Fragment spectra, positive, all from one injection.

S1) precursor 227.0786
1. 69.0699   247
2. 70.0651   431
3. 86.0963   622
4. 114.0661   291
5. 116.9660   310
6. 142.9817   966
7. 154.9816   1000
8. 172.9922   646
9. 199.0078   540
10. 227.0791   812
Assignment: The ion is C11H12N2NaO2+. A better scan would help confirm this. Retention time: 1.5 min.

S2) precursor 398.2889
1. 70.0653   517 <C4H8N+>
2. 72.0807   1000 <C4H10N+>
3. 73.0647   474 <C4H9O+>
4. 81.0697   629 <C6H9+>
5. 84.0808   427 <C5H10N+>
6. 86.0963   417 <C5H12N+>
7. 95.0853   410 <C7H11+>
8. 217.0426   741
9. 310.3127   438
10. 356.9404   431
Assignment: Tentative composition C22H40NO5+. Confidence 0.84. Retention time: 2.7 min.

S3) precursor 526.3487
1. 57.0701   80 <C4H9+>
2. 60.0809   141 <C3H10N+>
3. 86.0962   451 <C5H12N+>
4. 88.0391   169 <C3H6NO2+>
5. 98.9840   115 <H4O4P+>
6. 104.1068   1000 <C5H14NO+>
7. 124.9996   251 <C2H6O4P+>
8. 184.0731   624 <C5H15NO4P+>
9. 341.3041   247 <C21H41O3+ loss of C4H12NO5P>
10. 526.3487   342 <C25H53NO8P+ (precursor)>
Assignment: A weak lead: LPC 17:0;O, C25H52NO8P, [M+H]+. Confidence 0.83. Retention time: 2.9 min.

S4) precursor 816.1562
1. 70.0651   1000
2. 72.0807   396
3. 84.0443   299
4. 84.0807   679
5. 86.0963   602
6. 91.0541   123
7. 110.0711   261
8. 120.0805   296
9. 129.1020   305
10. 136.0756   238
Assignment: Small ions: 136.0756 C8H10NO+, 129.1020 C6H13N2O+, 120.0805 C8H10N+, 110.0711 C5H8N3+, 91.0541 C7H7+, 86.0963 C5H12N+, 84.0807 C5H10N+, 84.0443 C4H6NO+, 72.0807 C4H10N+, 70.0651 C4H8N+. Often a marker: 136.0756 (tyrosine immonium), 120.0805 (phenylalanine immonium), 110.0711 (histidine immonium); isomers are possible. Formula: undetermined. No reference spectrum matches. Retention time: 2.5 min.

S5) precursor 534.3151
1. 57.0337   23
2. 60.0810   51 <C3H10N+>
3. 71.0729   40
4. 86.0963   232 <C5H12N+>
5. 104.1068   1000 <C5H14NO+>
6. 146.9816   91 <C2H5NaO4P+>
7. 184.0732   24
8. 463.2685   27
9. 475.2424   449 <C21H41NaO8P+ loss of C3H9N>
10. 534.3162   290 <C24H50NNaO8P+ (precursor)>
Assignment: A weak lead: LPC 16:0;O, C24H50NO8P, [M+Na]+. Confidence 0.95. Retention time: 2.9 min.

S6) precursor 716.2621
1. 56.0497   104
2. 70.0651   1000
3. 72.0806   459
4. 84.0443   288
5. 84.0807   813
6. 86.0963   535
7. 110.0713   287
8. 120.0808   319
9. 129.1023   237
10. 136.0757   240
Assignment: Small ions: 136.0757 C8H10NO+, 129.1023 C6H13N2O+, 120.0808 C8H10N+, 110.0713 C5H8N3+, 86.0963 C5H12N+, 84.0807 C5H10N+, 84.0443 C4H6NO+, 72.0806 C4H10N+, 70.0651 C4H8N+, 56.0497 C3H6N+. Often a marker: 136.0757 (tyrosine immonium), 120.0808 (phenylalanine immonium), 110.0713 (histidine immonium); isomers are possible. Formula: undetermined. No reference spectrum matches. Retention time: 6.0 min.

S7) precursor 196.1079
1. 70.0651   557 <C4H8N+ loss of C5H6N2O2>
2. 85.0759   430 <C4H9N2+ loss of C5H5NO2>
3. 111.0438   435 <C6H7O2+ loss of C3H7N3>
4. 111.0915   423 <C6H11N2+ loss of C3H3NO2>
5. 112.0868   1000 <C5H10N3+ loss of C4H4O2>
6. 113.1071   403 <C6H13N2+ loss of C3HNO2>
7. 114.1026   507 <C5H12N3+ loss of C4H2O2>
8. 138.1023   736 <C7H12N3+ loss of C2H2O2>
9. 153.1134   435
10. 179.1285   535
Assignment: Tentatively 1-(1H-imidazol-5-ylmethyl)pyrrolidine-2-carboxylic acid, O=C(O)C1CCCN1Cc1cnc[nH]1 or a related isomer (C9H13N3O2, [M+H]+). Confidence 0.51. Retention time: 5.5 min.
Candidates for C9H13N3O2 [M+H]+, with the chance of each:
1-(1H-imidazol-5-ylmethyl)pyrrolidine-2-carboxylic acid, O=C(O)C1CCCN1Cc1cnc[nH]1 (0.34)
3-(1H-imidazol-5-yl)-2-(prop-2-enylamino)propanoic acid, C=CCNC(Cc1cnc[nH]1)C(=O)O (0.05)
not listed (0.61)

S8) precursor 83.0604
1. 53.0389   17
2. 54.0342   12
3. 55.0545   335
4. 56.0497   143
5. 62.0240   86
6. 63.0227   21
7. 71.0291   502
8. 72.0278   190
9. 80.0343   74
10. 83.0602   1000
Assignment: Likely formula C4H6N2 ([M+H]+, ion C4H7N2+). Retention time: 2.3 min.

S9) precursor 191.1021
1. 56.0497   148 <C3H6N+ loss of C4H9NO4>
2. 60.0446   142 <C2H6NO+ loss of C5H9NO3>
3. 74.0600   804 <C3H8NO+ loss of C4H7NO3>
4. 76.0215   86
5. 76.0393   81 <C2H6NO2+ loss of C5H9NO2>
6. 88.0214   1000
7. 104.0705   82 <C4H10NO2+ loss of C3H5NO2>
8. 120.0654   256 <C4H10NO3+ loss of C3H5NO>
9. 131.0187   234
10. 159.0136   104
Assignment: Likely formula C7H14N2O4 ([M+H]+, ion C7H15N2O4+). Likely class: Carboxylic acids and derivatives. Confidence 0.94. Retention time: 0.3 min.
Candidates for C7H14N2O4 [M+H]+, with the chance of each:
H-thr-ala-oh, CC(NC(=O)C(N)C(C)O)C(=O)O (0.10)
not listed (0.90)

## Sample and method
Organism or sample type: Mus musculus
Mass spectrometer: Q Exactive
Preparation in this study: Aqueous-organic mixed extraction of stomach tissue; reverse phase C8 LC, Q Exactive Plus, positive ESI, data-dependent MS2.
Time: 89 days
Health: Chagas disease (infected)
Stomach position: middle
Material: stomach tissue
Method: C8 reverse phase, positive ESI, Q Exactive Plus, ddMS2
Title: Mice GIMap Stomach Positive
